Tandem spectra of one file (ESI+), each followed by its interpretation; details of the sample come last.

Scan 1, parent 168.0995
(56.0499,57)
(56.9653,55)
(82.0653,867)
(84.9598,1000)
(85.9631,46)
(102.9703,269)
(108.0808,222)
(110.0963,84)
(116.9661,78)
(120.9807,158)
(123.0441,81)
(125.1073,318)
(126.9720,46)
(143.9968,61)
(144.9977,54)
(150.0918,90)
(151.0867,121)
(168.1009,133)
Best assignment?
Ion formula C7H15NNaO2+; adduct and structure open. Another ion of the same compound would help confirm this. Some main peaks are unassigned, so the spectrum may be mixed. Eluted at 33 s.

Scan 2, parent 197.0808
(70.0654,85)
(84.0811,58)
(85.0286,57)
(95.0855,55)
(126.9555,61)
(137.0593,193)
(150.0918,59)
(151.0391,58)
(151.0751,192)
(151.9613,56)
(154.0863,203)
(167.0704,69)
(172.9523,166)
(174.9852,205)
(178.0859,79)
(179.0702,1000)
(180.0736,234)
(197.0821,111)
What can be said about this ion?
C10H13O4+; most likely C10H12O4 as [M+H]+. No structure assigned. Eluted at 36 s.
Chance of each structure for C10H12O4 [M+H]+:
Xanthoxylin, COc1cc(O)c(C(C)=O)c(OC)c1 (21%)
2,7-dimethyl-2,3,7,8-tetrahydropyrano[4,3-b]pyran-4,5-dione, CC1CC2=C(C(=O)CC(C)O2)C(=O)O1 (5%)
not listed (74%)
Fragment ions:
85.0286 = C4H5O2+
95.0855 = C7H11+
137.0593 = C8H9O2+ (C2H4O2 lost)
151.0391 = C8H7O3+ (C2H6O lost)
151.0751 = C9H11O2+ (CH2O2 lost)
167.0704 = C9H11O3+ (CH2O lost)
179.0702 = C10H11O3+ (H2O lost)
197.0821 = C10H13O4+ (precursor)

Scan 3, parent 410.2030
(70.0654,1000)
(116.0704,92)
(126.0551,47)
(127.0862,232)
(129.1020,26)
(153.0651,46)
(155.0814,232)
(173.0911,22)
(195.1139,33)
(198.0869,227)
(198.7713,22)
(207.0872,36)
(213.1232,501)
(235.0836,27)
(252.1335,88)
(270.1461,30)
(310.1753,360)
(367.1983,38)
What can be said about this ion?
Ranked ion formulas (unconfirmed): C18H28N5O6+ (89% of fragment height). Low-mass fragments fit 155.0814 C7H11N2O2+, 127.0862 C6H11N2O+, 116.0704 C5H10NO2+, 70.0654 C4H8N+. Possible markers: 70.0654 (proline immonium). Eluted at 34 s.

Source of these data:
Organism or sample type: Homo sapiens
Instrument: Q Exactive
Study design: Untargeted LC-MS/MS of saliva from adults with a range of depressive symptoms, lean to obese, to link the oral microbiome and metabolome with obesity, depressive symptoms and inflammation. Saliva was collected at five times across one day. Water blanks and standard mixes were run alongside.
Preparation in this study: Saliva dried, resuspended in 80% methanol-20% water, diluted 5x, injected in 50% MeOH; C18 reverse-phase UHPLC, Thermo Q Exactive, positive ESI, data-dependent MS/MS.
This injection: material: saliva; extract: 80% methanol; time: 19:00 h
Title: SEED - Saliva Dataset
Repository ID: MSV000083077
